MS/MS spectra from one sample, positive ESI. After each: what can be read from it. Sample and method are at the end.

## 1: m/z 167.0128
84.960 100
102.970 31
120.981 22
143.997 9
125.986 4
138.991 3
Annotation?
Likely inorganic or metal-containing ion. Retention time: 532 s.

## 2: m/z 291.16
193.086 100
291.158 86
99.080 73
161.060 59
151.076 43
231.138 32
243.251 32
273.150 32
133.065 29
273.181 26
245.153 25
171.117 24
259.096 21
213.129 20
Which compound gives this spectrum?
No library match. No formula scored well. Small ions: 171.117 C13H15+, 99.080 C6H11O+. Retention time: 532 s.

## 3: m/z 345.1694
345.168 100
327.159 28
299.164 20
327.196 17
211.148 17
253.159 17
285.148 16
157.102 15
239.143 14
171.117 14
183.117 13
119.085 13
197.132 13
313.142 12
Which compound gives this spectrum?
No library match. No formula scored well. Small ions: 171.117 C13H15+, 119.085 C9H11+. Retention time: 534 s.

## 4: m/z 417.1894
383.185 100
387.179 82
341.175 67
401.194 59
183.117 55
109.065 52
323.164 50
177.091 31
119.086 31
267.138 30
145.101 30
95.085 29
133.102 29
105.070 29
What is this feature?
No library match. No formula scored well. Small ions: 133.102 C10H13+, 119.086 C9H11+, 109.065 C7H9O+, 105.070 C8H9+, 95.085 C7H11+. Retention time: 538 s.

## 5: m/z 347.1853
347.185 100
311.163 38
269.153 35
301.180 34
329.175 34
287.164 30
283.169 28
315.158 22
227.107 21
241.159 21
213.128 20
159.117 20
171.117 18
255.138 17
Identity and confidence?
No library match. No formula scored well. Small ions: 171.117 C13H15+, 159.117 C12H15+. Retention time: 539 s.

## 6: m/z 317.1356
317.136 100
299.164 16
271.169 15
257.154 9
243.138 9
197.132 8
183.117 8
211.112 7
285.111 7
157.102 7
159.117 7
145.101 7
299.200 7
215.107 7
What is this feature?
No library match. No formula scored well. Small ions: 159.117 C12H15+. Retention time: 539 s.

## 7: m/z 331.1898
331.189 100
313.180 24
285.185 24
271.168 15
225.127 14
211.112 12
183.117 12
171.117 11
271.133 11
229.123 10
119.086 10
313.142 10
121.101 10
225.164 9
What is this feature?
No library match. No formula scored well. Small ions: 171.117 C13H15+, 121.101 C9H13+, 119.086 C9H11+. Retention time: 541 s.

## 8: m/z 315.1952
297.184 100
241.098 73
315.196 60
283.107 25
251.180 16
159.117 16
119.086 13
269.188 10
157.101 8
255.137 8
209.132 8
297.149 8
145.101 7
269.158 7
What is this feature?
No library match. No formula scored well. Small ions: 159.117 C12H15+, 119.086 C9H11+. Retention time: 546 s.

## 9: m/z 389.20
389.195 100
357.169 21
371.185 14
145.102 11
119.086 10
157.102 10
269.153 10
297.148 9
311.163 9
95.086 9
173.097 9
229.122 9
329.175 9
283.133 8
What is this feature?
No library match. No formula scored well. Small ions: 119.086 C9H11+, 95.086 C7H11+. Retention time: 547 s.

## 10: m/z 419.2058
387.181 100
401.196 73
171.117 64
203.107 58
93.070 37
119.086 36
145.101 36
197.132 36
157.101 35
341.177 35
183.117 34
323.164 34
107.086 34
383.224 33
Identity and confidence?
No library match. No formula scored well. Small ions: 171.117 C13H15+, 119.086 C9H11+, 107.086 C8H11+, 93.070 C7H9+. Retention time: 548 s.

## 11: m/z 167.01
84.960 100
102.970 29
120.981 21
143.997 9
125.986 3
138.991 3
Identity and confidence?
Probably not a sample metabolite as such: calcium adduct ion, CaC3H8N2O2Na+. Retention time: 549 s.

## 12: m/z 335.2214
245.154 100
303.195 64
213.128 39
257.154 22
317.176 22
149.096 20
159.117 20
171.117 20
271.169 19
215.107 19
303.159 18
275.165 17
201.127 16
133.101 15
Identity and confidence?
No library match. No formula scored well. Small ions: 171.117 C13H15+, 159.117 C12H15+, 149.096 C10H13O+, 133.101 C10H13+. Retention time: 553 s.

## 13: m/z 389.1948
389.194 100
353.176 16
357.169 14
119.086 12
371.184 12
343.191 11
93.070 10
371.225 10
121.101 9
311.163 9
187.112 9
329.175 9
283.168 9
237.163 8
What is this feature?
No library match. No formula scored well. Small ions: 121.101 C9H13+, 119.086 C9H11+, 93.070 C7H9+. Retention time: 555 s.

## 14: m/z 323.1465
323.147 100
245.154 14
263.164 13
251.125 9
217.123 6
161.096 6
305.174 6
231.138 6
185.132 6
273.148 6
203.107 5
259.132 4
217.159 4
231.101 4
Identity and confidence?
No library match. No formula scored well. Retention time: 556 s.

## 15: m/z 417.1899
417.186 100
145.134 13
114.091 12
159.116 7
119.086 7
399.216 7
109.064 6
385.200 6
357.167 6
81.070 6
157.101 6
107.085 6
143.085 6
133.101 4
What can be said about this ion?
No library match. No formula scored well. Small ions: 159.116 C12H15+, 145.134 C7H17N2O+, 143.085 C11H11+, 133.101 C10H13+, 119.086 C9H11+, 114.091 C6H12NO+, 107.085 C8H11+, 81.070 C6H9+. Retention time: 558 s.

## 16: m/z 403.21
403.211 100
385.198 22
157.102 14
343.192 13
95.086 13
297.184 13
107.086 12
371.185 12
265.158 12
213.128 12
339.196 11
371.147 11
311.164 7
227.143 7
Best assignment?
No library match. No formula scored well. Small ions: 107.086 C8H11+, 95.086 C7H11+. Retention time: 563 s.

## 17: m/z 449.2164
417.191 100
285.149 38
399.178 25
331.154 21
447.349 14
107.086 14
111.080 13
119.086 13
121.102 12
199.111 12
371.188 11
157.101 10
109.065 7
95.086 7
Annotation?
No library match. No formula scored well. Small ions: 121.102 C9H13+, 119.086 C9H11+, 111.080 C7H11O+, 109.065 C7H9O+, 107.086 C8H11+, 95.086 C7H11+. Retention time: 564 s.

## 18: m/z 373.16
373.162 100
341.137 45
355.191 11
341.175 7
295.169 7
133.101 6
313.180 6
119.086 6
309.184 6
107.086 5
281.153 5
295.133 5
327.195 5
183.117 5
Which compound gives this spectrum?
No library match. No formula scored well. Small ions: 133.101 C10H13+, 119.086 C9H11+, 107.086 C8H11+. Retention time: 564 s.

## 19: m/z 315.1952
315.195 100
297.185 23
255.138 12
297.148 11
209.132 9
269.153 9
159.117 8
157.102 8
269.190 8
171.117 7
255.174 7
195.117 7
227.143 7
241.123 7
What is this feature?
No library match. No formula scored well. Small ions: 171.117 C13H15+, 159.117 C12H15+. Retention time: 566 s.

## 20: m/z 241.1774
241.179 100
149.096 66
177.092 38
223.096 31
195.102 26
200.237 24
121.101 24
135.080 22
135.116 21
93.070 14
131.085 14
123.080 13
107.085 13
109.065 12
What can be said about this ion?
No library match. No formula scored well. Small ions: 135.116 C10H15+. Retention time: 566 s.

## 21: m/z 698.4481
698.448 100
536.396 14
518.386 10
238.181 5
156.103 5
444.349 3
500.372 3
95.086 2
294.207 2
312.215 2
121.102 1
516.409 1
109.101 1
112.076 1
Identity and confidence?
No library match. No formula scored well. Small ions: 156.103 C8H14NO2+, 121.102 C9H13+, 112.076 C6H10NO+, 109.101 C8H13+, 95.086 C7H11+. Retention time: 567 s.

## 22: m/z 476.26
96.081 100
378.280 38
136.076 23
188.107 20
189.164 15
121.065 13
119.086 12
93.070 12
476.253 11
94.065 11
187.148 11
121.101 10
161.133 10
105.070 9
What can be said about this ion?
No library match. No formula scored well. Small ions: 161.133 C12H17+, 136.076 C8H10NO+, 121.101 C9H13+, 121.065 C8H9O+, 119.086 C9H11+, 105.070 C8H9+, 96.081 C6H10N+, 94.065 C6H8N+, 93.070 C7H9+. Commonly read as 136.076 (tyrosine immonium), though other structures fit. Retention time: 569 s.

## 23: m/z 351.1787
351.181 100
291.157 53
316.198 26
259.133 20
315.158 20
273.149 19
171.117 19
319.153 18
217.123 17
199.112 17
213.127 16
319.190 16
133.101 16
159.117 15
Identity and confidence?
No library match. No formula scored well. Small ions: 171.117 C13H15+, 159.117 C12H15+, 133.101 C10H13+. Retention time: 569 s.

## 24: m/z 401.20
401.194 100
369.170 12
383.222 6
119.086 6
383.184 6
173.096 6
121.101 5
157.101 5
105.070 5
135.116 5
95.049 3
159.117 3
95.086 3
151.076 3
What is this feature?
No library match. No formula scored well. Small ions: 159.117 C12H15+, 135.116 C10H15+, 121.101 C9H13+, 119.086 C9H11+, 105.070 C8H9+, 95.086 C7H11+, 95.049 C6H7O+. Retention time: 571 s.

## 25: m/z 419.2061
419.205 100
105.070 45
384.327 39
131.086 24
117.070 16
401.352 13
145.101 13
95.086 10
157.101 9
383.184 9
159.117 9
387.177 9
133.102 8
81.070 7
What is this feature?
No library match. No formula scored well. Small ions: 159.117 C12H15+, 133.102 C10H13+, 131.086 C10H11+, 117.070 C9H9+, 105.070 C8H9+, 95.086 C7H11+, 81.070 C6H9+. Retention time: 571 s.

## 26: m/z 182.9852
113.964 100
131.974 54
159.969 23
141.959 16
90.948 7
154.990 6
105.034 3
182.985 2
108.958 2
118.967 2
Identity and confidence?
Likely inorganic or metal-containing ion. Retention time: 571 s.

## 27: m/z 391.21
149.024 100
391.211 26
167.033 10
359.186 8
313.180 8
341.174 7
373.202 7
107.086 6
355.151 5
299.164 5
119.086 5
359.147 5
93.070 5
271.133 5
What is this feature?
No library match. No formula scored well. Small ions: 119.086 C9H11+, 107.086 C8H11+. Retention time: 574 s.

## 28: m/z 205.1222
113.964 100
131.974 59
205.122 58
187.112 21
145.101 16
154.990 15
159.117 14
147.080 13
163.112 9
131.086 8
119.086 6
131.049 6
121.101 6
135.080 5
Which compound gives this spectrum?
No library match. No formula scored well. Small ions: 163.112 C11H15O+, 159.117 C12H15+, 135.080 C9H11O+, 131.086 C10H11+, 121.101 C9H13+, 119.086 C9H11+. Retention time: 575 s.

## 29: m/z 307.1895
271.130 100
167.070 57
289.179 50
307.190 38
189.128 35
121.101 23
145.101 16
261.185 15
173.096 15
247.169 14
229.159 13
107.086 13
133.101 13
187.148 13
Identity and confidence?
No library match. No formula scored well. Small ions: 133.101 C10H13+, 121.101 C9H13+, 107.086 C8H11+. Retention time: 576 s.

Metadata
Source given for the study: environmental samples
Mass spectrometer: Q Exactive
Method: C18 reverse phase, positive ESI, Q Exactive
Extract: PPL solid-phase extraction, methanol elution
Latitude and longitude as deposited: 34.85 N, 121.41 W
Material: seawater dissolved organic matter
Dataset: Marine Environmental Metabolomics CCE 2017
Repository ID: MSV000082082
